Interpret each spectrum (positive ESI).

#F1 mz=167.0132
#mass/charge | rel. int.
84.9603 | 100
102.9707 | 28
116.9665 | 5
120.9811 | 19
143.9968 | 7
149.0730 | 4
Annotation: Reads as inorganic or metal-containing ion. Confidence 0.80. Elutes at 230 s.

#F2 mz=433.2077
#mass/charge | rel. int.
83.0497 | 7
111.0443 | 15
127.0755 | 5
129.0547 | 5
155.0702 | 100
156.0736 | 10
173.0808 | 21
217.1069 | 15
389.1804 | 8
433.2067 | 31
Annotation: [M+H]+ of C20H32O10; best candidate, uncertain: 1,4,7,14,17,20-hexaoxacyclohexacosane-8,13,21,26-tetrone, O=C1CCCCC(=O)OCCOCCOC(=O)CCCCC(=O)OCCOCCO1. Confidence 0.67. Elutes at 230 s.
Possible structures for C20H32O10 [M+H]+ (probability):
  1,4,7,14,17,20-hexaoxacyclohexacosane-8,13,21,26-tetrone, O=C1CCCCC(=O)OCCOCCOC(=O)CCCCC(=O)OCCOCCO1 0.67
  none of these 0.33
Peak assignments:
  83.0497: C5H7O+
  111.0443: C6H7O2+
  127.0755: C7H11O2+
  129.0547: C6H9O3+
  173.0808: C8H13O4+
  217.1069: C10H17O5+
  389.1804: C18H29O9+ (C2H4O lost)
  433.2067: precursor

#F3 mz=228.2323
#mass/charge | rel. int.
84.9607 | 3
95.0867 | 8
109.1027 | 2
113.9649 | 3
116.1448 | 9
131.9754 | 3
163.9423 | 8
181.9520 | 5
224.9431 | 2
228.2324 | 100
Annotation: Likely formula C14H29NO ([M+H]+, ion C14H30NO+). Elutes at 229 s.

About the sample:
Source: Homo sapiens
Mass spectrometer: Q Exactive
Study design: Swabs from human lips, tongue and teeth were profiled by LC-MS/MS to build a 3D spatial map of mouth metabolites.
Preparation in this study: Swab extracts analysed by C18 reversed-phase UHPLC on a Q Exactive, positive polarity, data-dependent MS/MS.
Material: mouth swab
Method: C18 RP-UHPLC, Q Exactive, positive mode
Study: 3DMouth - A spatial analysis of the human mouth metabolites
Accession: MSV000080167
